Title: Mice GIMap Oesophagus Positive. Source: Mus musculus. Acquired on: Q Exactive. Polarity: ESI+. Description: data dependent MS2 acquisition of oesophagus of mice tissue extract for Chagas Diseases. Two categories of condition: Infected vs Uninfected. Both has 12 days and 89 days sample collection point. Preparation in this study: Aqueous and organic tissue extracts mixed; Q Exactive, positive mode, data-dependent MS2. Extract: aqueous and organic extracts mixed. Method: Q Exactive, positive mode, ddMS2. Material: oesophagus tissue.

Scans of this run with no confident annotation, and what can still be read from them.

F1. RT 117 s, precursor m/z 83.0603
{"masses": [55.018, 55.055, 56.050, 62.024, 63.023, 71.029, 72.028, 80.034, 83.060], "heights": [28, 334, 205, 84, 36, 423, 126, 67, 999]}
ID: C4H7N2+; most likely C4H6N2 as [M+H]+. No structure assigned.

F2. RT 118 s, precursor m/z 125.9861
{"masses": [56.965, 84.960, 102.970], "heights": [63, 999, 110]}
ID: Probably not a sample metabolite as such: calcium adduct ion, CaC3H4NO2+.

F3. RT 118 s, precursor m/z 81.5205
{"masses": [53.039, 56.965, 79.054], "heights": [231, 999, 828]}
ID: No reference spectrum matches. Formula: undetermined.

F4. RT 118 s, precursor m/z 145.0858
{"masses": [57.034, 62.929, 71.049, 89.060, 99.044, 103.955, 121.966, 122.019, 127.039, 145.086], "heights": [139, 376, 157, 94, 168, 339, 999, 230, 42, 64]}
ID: Composition C7H13O3+; not identified further. Much of the strong signal is not assigned to this ion.

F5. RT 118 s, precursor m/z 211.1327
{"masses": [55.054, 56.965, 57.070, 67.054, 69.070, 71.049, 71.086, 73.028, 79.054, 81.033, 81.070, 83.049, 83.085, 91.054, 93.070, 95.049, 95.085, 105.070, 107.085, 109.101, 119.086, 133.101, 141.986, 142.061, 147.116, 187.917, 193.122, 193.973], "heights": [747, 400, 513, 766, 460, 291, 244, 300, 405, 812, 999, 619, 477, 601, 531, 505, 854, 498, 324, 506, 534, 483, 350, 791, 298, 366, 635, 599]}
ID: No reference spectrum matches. Formula: undetermined. Neutral losses: H2O to 193.122, CH2O2 + H2O to 147.116. By mass alone: 147.116 C11H15+, 142.061 C5H8N3O2+, 133.101 C10H13+, 119.086 C9H11+, 109.101 C8H13+, 107.085 C8H11+, 105.070 C8H9+, 95.085 C7H11+, 95.049 C6H7O+, 93.070 C7H9+, 91.054 C7H7+, 83.085 C6H11+, 83.049 C5H7O+, 81.070 C6H9+, 81.033 C5H5O+, 79.054 C6H7+, 73.028 C3H5O2+, 71.086 C5H11+, 71.049 C4H7O+, 69.070 C5H9+, 67.054 C5H7+, 57.070 C4H9+, 55.054 C4H7+.

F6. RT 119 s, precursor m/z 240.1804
{"masses": [57.070, 69.070, 70.065, 73.028, 81.070, 84.044, 84.081, 86.096, 89.060, 95.085, 106.104, 110.071, 116.966, 119.085, 129.103, 133.086, 136.904, 154.914, 170.913, 170.976, 188.920, 195.123, 198.906, 216.893, 216.916], "heights": [73, 75, 56, 126, 60, 52, 117, 64, 381, 61, 59, 100, 75, 47, 57, 208, 569, 59, 57, 74, 195, 999, 59, 86, 281], "assignment": ["C4H9+ loss of C6H17NO5", "C5H9+ loss of C5H17NO5", "", "C3H5O2+ loss of C7H21NO3", "C6H9+ loss of C4H17NO5", "", "", "", "C4H9O2+ loss of C6H17NO3", "C7H11+ loss of C3H15NO5", "", "", "", "C9H11+ loss of CH15NO5", "", "", "", "", "", "", "", "C8H19O5+ loss of C2H7N", "", "", ""]}
ID: C10H26NO5+; most likely C10H22O5 as [M+NH4]+. No structure assigned. Likely class: Organooxygen compounds. A better scan would help confirm this.
Structure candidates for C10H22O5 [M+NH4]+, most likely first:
- 3,6,9,12-Tetraoxatetradecan-1-ol, CCOCCOCCOCCOCCO, p=0.46
- not listed, p=0.54

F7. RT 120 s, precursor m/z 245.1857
{"masses": [69.070, 86.096, 113.034, 245.187], "heights": [90, 999, 102, 88], "assignment": ["C5H9+ loss of C7H16N2O3", "C5H12N+ loss of C7H13NO3", "C4H5N2O2+ loss of C8H20O", "C12H25N2O3+ (precursor)"]}
ID: Likely H-Leu-Ile-OH, CCC(C)C(NC(=O)C(N)CC(C)C)C(=O)O or a close isomer (C12H24N2O3, [M+H]+). Likely class: Carboxylic acids and derivatives.
Structure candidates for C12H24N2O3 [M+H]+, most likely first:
- H-Leu-Ile-OH, CCC(C)C(NC(=O)C(N)CC(C)C)C(=O)O, p=0.09
- Leucylleucine, CC(C)CC(N)C(=O)NC(CC(C)C)C(=O)O, p=0.05
- H-Ile-Leu-OH, CCC(C)C(N)C(=O)NC(CC(C)C)C(=O)O, p=0.05
- Isoleucylisoleucine, CCC(C)C(N)C(=O)NC(C(=O)O)C(C)CC, p=0.04
- not listed, p=0.77

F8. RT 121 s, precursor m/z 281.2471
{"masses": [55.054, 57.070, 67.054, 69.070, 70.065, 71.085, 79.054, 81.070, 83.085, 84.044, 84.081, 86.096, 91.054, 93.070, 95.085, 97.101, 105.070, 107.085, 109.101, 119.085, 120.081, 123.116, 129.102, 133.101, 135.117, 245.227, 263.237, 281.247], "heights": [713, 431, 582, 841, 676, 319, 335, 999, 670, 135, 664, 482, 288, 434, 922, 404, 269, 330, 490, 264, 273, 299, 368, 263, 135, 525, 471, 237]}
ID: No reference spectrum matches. Formula: undetermined. Neutral losses: H2O to 263.237, 2 H2O to 245.227. By mass alone: 135.117 C10H15+, 123.116 C9H15+, 109.101 C8H13+, 107.085 C8H11+, 97.101 C7H13+, 95.085 C7H11+, 93.070 C7H9+, 83.085 C6H11+, 81.070 C6H9+, 79.054 C6H7+, 71.085 C5H11+, 70.065 C4H8N+, 69.070 C5H9+, 67.054 C5H7+, 57.070 C4H9+, 55.054 C4H7+.

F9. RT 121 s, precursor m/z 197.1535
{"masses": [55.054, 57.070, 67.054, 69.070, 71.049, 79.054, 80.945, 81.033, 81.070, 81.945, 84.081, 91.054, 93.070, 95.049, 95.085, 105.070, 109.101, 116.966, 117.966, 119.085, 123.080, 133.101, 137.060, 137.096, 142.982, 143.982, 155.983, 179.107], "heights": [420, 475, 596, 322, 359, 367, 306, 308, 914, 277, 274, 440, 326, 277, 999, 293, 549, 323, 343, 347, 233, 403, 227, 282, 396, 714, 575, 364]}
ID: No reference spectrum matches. Formula: undetermined. By mass alone: 137.096 C9H13O+, 123.080 C8H11O+, 109.101 C8H13+, 95.085 C7H11+, 95.049 C6H7O+, 93.070 C7H9+, 81.070 C6H9+, 81.033 C5H5O+, 79.054 C6H7+, 71.049 C4H7O+, 69.070 C5H9+, 67.054 C5H7+, 57.070 C4H9+, 55.054 C4H7+.

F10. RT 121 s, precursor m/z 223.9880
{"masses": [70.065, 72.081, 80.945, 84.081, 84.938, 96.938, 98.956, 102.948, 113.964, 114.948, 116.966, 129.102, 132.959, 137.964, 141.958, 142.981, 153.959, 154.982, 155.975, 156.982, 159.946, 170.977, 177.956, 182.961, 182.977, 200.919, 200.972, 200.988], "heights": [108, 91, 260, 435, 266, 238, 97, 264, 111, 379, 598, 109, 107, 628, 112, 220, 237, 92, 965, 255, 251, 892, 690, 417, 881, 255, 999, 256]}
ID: Reads as inorganic or metal-containing ion.

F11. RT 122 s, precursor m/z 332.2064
{"masses": [55.055, 56.050, 70.065, 72.081, 74.060, 84.044, 84.081, 86.096, 101.071, 110.071, 120.081, 128.107, 129.102, 132.102, 173.128, 185.165, 199.181, 201.123, 213.160, 227.175, 233.150, 314.207], "heights": [94, 93, 184, 999, 454, 112, 85, 876, 106, 45, 43, 234, 87, 107, 737, 90, 202, 608, 48, 112, 218, 67], "assignment": ["C4H7+", "C3H6N+", "C4H8N+", "C4H10N+", "C3H8NO+", "C4H6NO+", "C5H10N+", "C5H12N+", "", "", "C8H10N+", "C7H14NO+", "", "C6H14NO2+", "", "", "", "", "", "", "", ""]}
ID: Tentative composition C16H30NO6+. The call may need more than this one scan.

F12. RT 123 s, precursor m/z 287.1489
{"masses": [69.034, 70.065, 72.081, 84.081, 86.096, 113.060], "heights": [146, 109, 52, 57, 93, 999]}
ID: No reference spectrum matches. Tentative formulas, best first: C15H19N4O2+ (score 0.10, explains 91%). By mass alone: 113.060 C6H9O2+, 86.096 C5H12N+, 84.081 C5H10N+, 72.081 C4H10N+, 70.065 C4H8N+, 69.034 C4H5O+.

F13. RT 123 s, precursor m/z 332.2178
{"masses": [55.055, 56.050, 70.065, 72.081, 74.060, 84.044, 84.081, 86.096, 101.071, 128.107, 129.102, 132.102, 138.091, 173.128, 185.165, 187.144, 199.180, 201.123, 227.175, 233.149, 314.207, 332.219], "heights": [81, 85, 95, 999, 428, 69, 63, 623, 78, 219, 46, 110, 42, 606, 60, 47, 114, 554, 76, 245, 54, 44], "assignment": ["C4H7+", "C3H6N+", "C4H8N+", "C4H10N+", "C3H8NO+", "C4H6NO+", "C5H10N+", "C5H12N+", "C4H9N2O+", "C7H14NO+", "C6H13N2O+", "C6H14NO2+", "C8H12NO+ loss of C7H18N2O4", "C8H17N2O2+ loss of C7H13NO3", "C10H21N2O+ loss of C5H9NO4", "C9H19N2O2+ loss of C6H11NO3", "C11H23N2O+ loss of C4H7NO4", "C9H17N2O3+ loss of C6H13NO2", "C12H23N2O2+ loss of C3H7NO3", "C10H21N2O4+ loss of C5H9NO", "C15H28N3O4+ loss of H2O", "C15H30N3O5+ (precursor)"]}
ID: C15H30N3O5+; most likely C15H29N3O5 as [M+H]+. No structure assigned. Likely class: Polypeptides.
Structure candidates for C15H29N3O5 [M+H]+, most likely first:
- Leu-Thr-Val, CC(C)CC(N)C(=O)NC(C(=O)NC(C(=O)O)C(C)C)C(C)O, p=0.07
- Val-Thr-Leu, CC(C)CC(NC(=O)C(NC(=O)C(N)C(C)C)C(C)O)C(=O)O, p=0.07
- not listed, p=0.86

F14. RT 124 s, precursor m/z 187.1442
{"masses": [55.055, 55.935, 67.054, 69.070, 70.065, 72.081, 72.937, 81.070, 83.086, 84.081, 85.028, 86.096, 88.021, 90.948, 95.085, 105.935, 109.101, 113.964, 116.952, 118.943, 118.967, 123.081, 123.117, 128.951, 129.102, 135.945, 163.940, 163.988], "heights": [115, 390, 245, 108, 171, 96, 137, 242, 125, 914, 125, 999, 367, 197, 126, 205, 183, 230, 131, 105, 121, 106, 86, 271, 754, 132, 328, 188], "assignment": ["C4H7+ loss of C5H12N2O2", "", "C5H7+ loss of C4H12N2O2", "C5H9+ loss of C4H10N2O2", "C4H8N+ loss of C5H11NO2", "C4H10N+ loss of C5H9NO2", "", "C6H9+ loss of C3H10N2O2", "C6H11+ loss of C3H8N2O2", "C5H10N+ loss of C4H9NO2", "C4H5O2+ loss of C5H14N2", "C5H12N+ loss of C4H7NO2", "", "", "C7H11+ loss of C2H8N2O2", "", "C8H13+ loss of CH6N2O2", "", "", "", "", "C8H11O+ loss of CH8N2O", "", "", "C6H13N2O+ loss of C3H6O", "", "", ""]}
ID: Tentative composition C9H19N2O2+. Possibly formed in the source.

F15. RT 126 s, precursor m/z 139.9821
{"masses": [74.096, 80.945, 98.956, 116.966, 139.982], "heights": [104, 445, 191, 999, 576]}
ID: Reads as inorganic or metal-containing ion.

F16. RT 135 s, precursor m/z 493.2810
{"masses": [56.050, 70.065, 72.081, 84.044, 84.081, 86.096, 91.054, 98.096, 100.076, 110.071, 112.112, 113.071, 117.033, 119.049, 120.057, 120.081, 129.102, 129.138, 145.028, 146.036, 155.118, 229.202, 251.070, 265.086, 269.081, 322.144, 464.254, 493.281], "heights": [39, 338, 149, 65, 254, 215, 157, 134, 125, 125, 125, 72, 49, 317, 304, 85, 98, 48, 72, 81, 298, 76, 180, 424, 35, 43, 37, 999], "assignment": ["C3H6N+", "C4H8N+", "C4H10N+", "C4H6NO+", "C5H10N+", "C5H12N+", "C7H7+", "C6H12N+", "C5H10NO+", "C5H8N3+", "C7H14N+", "C5H9N2O+", "C8H5O+", "C8H7O+", "C8H8O+•", "C8H10N+", "C6H13N2O+", "C7H17N2+", "C9H5O2+", "C9H6O2+•", "C8H15N2O+", "C11H25N4O+", "C16H11O3+", "C17H13O3+", "", "C20H20NO3+ loss of C8H17N3O", "C27H34N3O4+ loss of CH3N", "C28H37N4O4+ (precursor)"]}
ID: Tentative composition C28H37N4O4+.
Structure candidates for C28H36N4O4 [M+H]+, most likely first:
- O=C1C2c3cc(ccc3OC2c2ccc(O)cc2)C2CC(O)=NCCCN1CCCCNCCCN2, p=0.18
- O=C1CC2NCCCNCCCCN(CCCN1)C(=O)C=Cc1ccc(O)c(c1)Oc1ccc2cc1, p=0.14
- O=C1CC2NCCCNCCCCN(CCCN1)C(=O)C1c3c(cccc32)OC1c1ccc(O)cc1, p=0.04
- not listed, p=0.64

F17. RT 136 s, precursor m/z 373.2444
{"masses": [70.065, 83.060, 84.044, 84.081, 86.096, 101.071, 129.066, 132.102, 152.107, 196.144, 197.128, 214.155, 224.139, 225.123, 242.150, 355.233], "heights": [71, 290, 335, 49, 999, 70, 100, 356, 41, 271, 191, 107, 90, 46, 140, 246], "assignment": ["C4H8N+", "C4H7N2+", "C4H6NO+", "C5H10N+", "C5H12N+", "C4H9N2O+", "C5H9N2O2+", "C6H14NO2+", "C9H14NO+", "C10H18N3O+ loss of C7H15NO4", "C10H17N2O2+ loss of C7H16N2O3", "C10H20N3O2+ loss of C7H13NO3", "C11H18N3O2+ loss of C6H15NO3", "C11H17N2O3+ loss of C6H16N2O2", "C11H20N3O3+ loss of C6H13NO2", "C17H31N4O4+ loss of H2O"]}
ID: Tentatively Gln-Leu-Ile, CCC(C)C(NC(=O)C(CC(C)C)NC(=O)C(N)CCC(N)=O)C(=O)O or a related isomer (C17H32N4O5, [M+H]+).
Structure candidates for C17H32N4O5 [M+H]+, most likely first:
- Gln-Ile-Leu, CCC(C)C(NC(=O)C(N)CCC(N)=O)C(=O)NC(CC(C)C)C(=O)O, p=0.08
- Gln-Leu-Ile, CCC(C)C(NC(=O)C(CC(C)C)NC(=O)C(N)CCC(N)=O)C(=O)O, p=0.05
- Gln-Leu-Leu, CC(C)CC(NC(=O)C(CC(C)C)NC(=O)C(N)CCC(N)=O)C(=O)O, p=0.05
- not listed, p=0.82

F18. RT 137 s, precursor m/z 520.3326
{"masses": [55.055, 56.050, 60.045, 70.065, 72.081, 74.060, 84.044, 84.081, 86.096, 87.044, 87.055, 89.060, 102.055, 110.071, 116.070, 120.081, 127.087, 129.102, 133.086, 136.076, 159.091, 177.112, 203.103, 221.138, 503.306], "heights": [58, 82, 64, 951, 357, 52, 157, 430, 567, 114, 41, 999, 44, 281, 60, 232, 50, 273, 602, 68, 42, 175, 56, 47, 164], "assignment": ["C4H7+", "", "", "", "", "", "", "", "", "C4H7O2+", "", "C4H9O2+", "", "", "", "", "", "", "C6H13O3+", "", "", "C8H17O4+", "", "C10H21O5+", "C22H47O12+ loss of NH3"]}
ID: Tentative composition C22H50NO12+. Likely class: Organooxygen compounds.

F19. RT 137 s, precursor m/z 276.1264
{"masses": [56.050, 58.995, 67.054, 69.070, 76.021, 79.054, 81.070, 86.006, 86.990, 91.054, 93.070, 95.085, 97.011, 107.085, 109.101, 119.085, 132.011, 135.080, 137.096, 151.057, 154.122, 172.133, 195.084, 212.110, 230.121, 258.116, 259.100, 276.126], "heights": [97, 131, 101, 58, 63, 41, 37, 126, 63, 72, 138, 53, 144, 46, 102, 35, 135, 43, 47, 41, 146, 59, 45, 179, 114, 137, 77, 999], "assignment": ["C3H6N+", "C2H3S+", "C5H7+", "C5H9+", "C2H6NS+", "C6H7+ loss of C6H15NO4S", "C6H9+ loss of C6H13NO4S", "C3H4NS+ loss of C9H18O4", "C3H3OS+ loss of C9H19NO3", "C7H7+ loss of C5H15NO4S", "C7H9+ loss of C5H13NO4S", "C7H11+ loss of C5H11NO4S", "C5H5S+ loss of C7H17NO4", "C8H11+ loss of C4H11NO4S", "C8H13+ loss of C4H9NO4S", "C9H11+ loss of C3H11NO4S", "C4H6NO2S+ loss of C8H16O2", "C9H11O+ loss of C3H11NO3S", "C9H13O+ loss of C3H9NO3S", "C9H11S+ loss of C3H11NO4", "C9H16NO+ loss of C3H6O3S", "C9H18NO2+ loss of C3H4O2S", "C11H15OS+ loss of CH7NO3", "C11H18NOS+ loss of CH2O2 + H2O", "C11H20NO2S+ loss of CH2O2", "C12H20NO3S+ loss of H2O", "C12H19O4S+ loss of NH3", "C12H22NO4S+ (precursor)"]}
ID: [M+H]+ of C12H21NO4S; best candidate, uncertain: 2-(7-carboxyheptyl)-1,3-thiazolidine-4-carboxylic acid, O=C(O)CCCCCCCC1NC(C(=O)O)CS1.
Structure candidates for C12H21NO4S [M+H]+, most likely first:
- 2-(7-carboxyheptyl)-1,3-thiazolidine-4-carboxylic acid, O=C(O)CCCCCCCC1NC(C(=O)O)CS1, p=0.68
- not listed, p=0.32
